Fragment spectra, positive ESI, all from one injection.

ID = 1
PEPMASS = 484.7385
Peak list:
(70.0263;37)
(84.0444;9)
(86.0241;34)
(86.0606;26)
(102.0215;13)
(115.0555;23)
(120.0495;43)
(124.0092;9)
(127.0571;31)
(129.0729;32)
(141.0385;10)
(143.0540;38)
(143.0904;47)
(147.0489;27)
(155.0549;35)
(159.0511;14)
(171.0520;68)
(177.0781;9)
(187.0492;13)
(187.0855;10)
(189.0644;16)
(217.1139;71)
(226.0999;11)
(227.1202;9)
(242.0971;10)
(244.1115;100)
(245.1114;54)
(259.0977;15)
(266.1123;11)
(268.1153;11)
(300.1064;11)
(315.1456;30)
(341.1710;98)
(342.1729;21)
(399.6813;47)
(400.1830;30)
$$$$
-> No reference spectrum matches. No confident formula. Small ions: 86.0241 C3H4NO2+, 84.0444 C4H6NO+. Retention 2.2 min.

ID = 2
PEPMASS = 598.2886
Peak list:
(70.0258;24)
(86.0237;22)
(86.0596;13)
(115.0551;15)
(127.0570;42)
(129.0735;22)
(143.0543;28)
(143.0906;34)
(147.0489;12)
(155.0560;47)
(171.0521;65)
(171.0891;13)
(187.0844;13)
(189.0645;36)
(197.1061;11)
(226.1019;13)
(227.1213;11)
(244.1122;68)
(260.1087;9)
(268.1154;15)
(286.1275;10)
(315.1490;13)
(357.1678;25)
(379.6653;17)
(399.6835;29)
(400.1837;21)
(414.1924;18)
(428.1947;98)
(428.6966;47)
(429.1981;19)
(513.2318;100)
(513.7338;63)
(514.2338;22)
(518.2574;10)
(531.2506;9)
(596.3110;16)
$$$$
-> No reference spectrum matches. No confident formula. Small ions: 86.0596 C4H8NO+, 86.0237 C3H4NO2+. Retention 2.3 min.

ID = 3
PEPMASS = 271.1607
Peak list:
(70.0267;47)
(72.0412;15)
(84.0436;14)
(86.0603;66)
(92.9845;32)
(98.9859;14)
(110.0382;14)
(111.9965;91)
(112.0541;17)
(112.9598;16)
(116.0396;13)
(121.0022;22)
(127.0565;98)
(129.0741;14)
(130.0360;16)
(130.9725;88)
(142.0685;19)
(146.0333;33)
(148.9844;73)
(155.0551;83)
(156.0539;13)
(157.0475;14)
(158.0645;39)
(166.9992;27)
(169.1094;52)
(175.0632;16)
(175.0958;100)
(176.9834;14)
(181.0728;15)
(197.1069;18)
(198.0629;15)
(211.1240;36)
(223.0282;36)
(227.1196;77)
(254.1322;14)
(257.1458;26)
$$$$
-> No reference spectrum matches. No confident formula. Small ions: 86.0603 C4H8NO+. Retention 2.0 min.

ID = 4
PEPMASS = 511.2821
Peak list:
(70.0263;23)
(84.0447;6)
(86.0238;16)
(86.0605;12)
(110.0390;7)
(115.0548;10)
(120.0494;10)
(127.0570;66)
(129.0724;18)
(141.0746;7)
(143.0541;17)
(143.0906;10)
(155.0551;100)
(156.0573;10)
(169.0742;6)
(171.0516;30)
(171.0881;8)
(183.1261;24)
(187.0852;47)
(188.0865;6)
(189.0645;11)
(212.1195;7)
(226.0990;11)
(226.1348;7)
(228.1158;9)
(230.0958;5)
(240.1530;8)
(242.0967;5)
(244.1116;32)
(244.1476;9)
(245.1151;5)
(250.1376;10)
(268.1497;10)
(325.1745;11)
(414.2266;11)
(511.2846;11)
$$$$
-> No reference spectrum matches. No confident formula. Small ions: 171.0881 C6H11N4O2+, 86.0605 C4H8NO+, 86.0238 C3H4NO2+, 84.0447 C4H6NO+. Retention 2.4 min.

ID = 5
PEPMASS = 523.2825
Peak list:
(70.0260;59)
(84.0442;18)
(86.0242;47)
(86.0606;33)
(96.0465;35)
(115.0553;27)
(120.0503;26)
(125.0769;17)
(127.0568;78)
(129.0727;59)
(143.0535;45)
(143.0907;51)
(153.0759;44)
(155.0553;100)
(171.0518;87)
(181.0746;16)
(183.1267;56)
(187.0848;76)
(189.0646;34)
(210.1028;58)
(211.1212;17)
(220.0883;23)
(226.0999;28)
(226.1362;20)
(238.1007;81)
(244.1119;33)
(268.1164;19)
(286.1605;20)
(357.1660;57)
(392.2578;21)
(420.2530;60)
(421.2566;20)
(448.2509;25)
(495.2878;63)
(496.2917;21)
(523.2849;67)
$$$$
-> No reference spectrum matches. No confident formula. Mass differences fit CO to 495.2878. Small ions: 153.0759 C5H13O5+, 86.0242 C3H4NO2+, 84.0442 C4H6NO+. Possible markers: 84.0442 (glutamate or glutamine fragment). Retention 2.4 min.

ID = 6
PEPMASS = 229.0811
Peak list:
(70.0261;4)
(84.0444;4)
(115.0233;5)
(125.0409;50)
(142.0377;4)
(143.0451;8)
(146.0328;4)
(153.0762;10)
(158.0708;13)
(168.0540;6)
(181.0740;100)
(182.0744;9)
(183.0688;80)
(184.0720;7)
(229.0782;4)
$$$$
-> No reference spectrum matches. No confident formula. Small ions: 158.0708 C9H8N3+, 153.0762 C5H13O5+, 143.0451 C5H7N2O3+. Retention 2.4 min.

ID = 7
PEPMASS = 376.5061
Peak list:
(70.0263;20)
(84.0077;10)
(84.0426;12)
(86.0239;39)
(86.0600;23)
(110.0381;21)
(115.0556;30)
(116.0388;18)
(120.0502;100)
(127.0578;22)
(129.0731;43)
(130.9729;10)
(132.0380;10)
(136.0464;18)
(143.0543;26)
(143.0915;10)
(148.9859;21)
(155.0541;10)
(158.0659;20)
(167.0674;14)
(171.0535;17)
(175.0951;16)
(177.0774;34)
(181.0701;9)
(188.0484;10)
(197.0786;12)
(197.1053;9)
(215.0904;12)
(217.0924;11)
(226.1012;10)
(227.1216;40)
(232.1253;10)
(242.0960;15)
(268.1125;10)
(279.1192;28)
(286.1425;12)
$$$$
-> Reads as inorganic or metal-containing ion. A better scan would help confirm this. Confidence 0.59. Retention 2.0 min.

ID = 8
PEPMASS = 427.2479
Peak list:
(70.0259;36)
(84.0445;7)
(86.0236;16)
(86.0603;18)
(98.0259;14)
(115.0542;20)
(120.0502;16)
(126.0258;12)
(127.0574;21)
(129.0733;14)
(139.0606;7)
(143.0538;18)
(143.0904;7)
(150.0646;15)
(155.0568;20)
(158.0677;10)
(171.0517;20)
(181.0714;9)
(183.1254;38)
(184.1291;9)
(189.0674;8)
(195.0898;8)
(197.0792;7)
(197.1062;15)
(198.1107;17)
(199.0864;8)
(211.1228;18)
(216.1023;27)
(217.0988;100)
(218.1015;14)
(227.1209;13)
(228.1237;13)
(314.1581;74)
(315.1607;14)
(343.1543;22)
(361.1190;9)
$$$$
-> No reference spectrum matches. No confident formula. Small ions: 115.0542 C9H7+, 86.0603 C4H8NO+, 86.0236 C3H4NO2+, 84.0445 C4H6NO+. Retention 2.0 min.

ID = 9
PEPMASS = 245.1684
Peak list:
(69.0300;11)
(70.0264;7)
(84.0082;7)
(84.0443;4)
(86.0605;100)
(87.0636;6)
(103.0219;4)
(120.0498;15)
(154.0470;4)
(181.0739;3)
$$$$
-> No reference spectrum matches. No confident formula. Small ions: 86.0605 C4H8NO+. Retention 2.3 min.

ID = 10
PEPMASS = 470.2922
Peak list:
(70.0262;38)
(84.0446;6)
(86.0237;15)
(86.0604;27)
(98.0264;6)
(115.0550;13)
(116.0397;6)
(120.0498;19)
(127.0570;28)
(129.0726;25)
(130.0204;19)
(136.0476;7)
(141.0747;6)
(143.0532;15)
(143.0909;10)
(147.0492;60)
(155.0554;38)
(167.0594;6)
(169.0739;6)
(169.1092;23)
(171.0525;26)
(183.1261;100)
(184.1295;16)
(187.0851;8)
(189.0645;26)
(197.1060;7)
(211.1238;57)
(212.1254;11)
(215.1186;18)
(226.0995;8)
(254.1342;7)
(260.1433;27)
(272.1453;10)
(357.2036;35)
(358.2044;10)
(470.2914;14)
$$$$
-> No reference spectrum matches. No confident formula. Small ions: 86.0604 C4H8NO+, 86.0237 C3H4NO2+, 84.0446 C4H6NO+. Retention 2.5 min.

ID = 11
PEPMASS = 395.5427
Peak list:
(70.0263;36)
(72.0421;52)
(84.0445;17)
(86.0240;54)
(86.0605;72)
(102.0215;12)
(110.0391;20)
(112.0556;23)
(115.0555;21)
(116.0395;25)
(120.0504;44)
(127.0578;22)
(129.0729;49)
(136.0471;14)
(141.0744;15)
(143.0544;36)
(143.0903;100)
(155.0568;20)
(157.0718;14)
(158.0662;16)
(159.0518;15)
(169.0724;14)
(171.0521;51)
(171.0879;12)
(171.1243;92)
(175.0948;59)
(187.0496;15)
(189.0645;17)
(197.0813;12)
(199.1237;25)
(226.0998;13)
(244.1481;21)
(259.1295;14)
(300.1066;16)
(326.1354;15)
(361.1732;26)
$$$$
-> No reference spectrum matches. No confident formula. Small ions: 171.1243 C7H15N4O+, 171.0879 C6H11N4O2+, 86.0605 C4H8NO+, 86.0240 C3H4NO2+, 84.0445 C4H6NO+. Possible markers: 84.0445 (glutamate or glutamine fragment). Retention 2.4 min.

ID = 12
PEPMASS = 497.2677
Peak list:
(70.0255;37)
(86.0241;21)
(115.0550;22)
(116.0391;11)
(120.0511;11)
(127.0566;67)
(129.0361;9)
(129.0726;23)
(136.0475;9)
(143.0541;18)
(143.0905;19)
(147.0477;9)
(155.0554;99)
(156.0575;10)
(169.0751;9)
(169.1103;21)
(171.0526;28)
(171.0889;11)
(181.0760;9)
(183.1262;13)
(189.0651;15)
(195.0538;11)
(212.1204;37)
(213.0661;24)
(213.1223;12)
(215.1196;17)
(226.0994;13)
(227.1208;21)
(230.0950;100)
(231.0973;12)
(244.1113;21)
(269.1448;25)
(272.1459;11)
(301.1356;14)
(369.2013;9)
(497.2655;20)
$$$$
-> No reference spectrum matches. No confident formula. Small ions: 86.0241 C3H4NO2+. Retention 2.1 min.

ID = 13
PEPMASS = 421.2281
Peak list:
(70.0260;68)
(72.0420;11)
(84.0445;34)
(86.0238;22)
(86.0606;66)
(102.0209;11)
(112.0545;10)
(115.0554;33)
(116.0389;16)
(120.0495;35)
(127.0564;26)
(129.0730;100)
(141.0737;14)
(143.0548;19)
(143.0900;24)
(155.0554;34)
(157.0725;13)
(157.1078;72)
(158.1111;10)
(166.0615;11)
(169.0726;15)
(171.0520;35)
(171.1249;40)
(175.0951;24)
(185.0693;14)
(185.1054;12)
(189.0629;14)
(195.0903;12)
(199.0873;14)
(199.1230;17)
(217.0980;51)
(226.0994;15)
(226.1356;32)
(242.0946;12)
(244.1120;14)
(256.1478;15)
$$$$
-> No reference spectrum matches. No confident formula. Small ions: 157.1078 C6H13N4O+, 86.0238 C3H4NO2+, 84.0445 C4H6NO+. Possible markers: 84.0445 (glutamate or glutamine fragment). Retention 2.4 min.

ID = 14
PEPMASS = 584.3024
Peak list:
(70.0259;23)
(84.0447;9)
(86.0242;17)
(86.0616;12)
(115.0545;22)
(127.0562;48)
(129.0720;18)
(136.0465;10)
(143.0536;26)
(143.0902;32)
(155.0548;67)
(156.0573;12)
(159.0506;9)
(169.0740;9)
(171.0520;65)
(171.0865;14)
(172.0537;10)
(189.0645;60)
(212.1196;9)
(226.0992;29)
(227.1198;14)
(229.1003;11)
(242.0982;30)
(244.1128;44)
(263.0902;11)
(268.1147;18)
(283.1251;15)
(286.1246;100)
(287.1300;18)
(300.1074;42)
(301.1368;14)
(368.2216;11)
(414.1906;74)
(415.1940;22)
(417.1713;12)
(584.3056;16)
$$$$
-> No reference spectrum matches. No confident formula. Small ions: 115.0545 C9H7+, 86.0242 C3H4NO2+, 84.0447 C4H6NO+. Retention 2.2 min.

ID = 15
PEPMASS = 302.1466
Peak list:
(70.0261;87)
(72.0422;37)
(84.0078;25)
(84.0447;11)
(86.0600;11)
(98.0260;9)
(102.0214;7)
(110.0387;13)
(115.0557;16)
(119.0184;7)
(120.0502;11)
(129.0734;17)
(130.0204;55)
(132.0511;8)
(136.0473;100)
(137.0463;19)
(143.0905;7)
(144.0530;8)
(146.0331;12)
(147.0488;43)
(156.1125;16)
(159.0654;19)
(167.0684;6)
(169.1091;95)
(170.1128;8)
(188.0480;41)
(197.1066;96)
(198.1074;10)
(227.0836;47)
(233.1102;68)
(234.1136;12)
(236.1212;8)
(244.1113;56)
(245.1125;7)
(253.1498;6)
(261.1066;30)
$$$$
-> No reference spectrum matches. No confident formula. Small ions: 86.0600 C4H8NO+, 84.0447 C4H6NO+, 84.0078 C3H2NO2+. Retention 2.4 min.

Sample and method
Species named by the depositors: Skin microbe isolates
Mass spectrometer: impact HD
Extract: SPE HLB, 100% MeOH elution
Material: culture extract of skin isolate
Medium: TSB
Setting: human skin isolate
Study: Human Skin Microbiome Isolates
